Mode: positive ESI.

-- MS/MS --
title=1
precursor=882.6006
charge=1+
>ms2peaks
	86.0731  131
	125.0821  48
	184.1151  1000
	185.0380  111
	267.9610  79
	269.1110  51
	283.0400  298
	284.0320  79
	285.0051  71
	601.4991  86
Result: Best ion formula, uncertain: C52H85NO8P+. This scan alone may not settle the call. Much of the strong signal is not assigned to this ion. Elutes at 23.2 min.

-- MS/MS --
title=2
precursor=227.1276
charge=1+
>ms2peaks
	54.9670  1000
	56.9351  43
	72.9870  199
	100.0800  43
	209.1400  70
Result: Composition C12H19O4+; not identified further. This scan alone may not settle the call. Much of the strong signal is not assigned to this ion. Elutes at 23.2 min.

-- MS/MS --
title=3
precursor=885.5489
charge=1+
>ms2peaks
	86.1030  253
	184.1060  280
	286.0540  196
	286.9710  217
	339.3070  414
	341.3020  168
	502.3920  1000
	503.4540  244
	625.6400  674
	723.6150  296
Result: Composition C47H82O13P+; not identified further. This scan alone may not settle the call. Elutes at 23.2 min.

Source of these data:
Source: Homo sapiens
Mass spectrometer: Orbitrap Eclipse
Study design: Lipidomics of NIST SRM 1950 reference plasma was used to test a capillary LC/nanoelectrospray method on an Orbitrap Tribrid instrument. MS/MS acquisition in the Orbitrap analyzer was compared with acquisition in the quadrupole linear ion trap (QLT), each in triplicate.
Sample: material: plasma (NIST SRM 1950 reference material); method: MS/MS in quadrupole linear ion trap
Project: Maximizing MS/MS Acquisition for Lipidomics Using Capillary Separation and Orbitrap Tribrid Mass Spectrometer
Tags: lipidomics, nanoLC, tribrid instrument
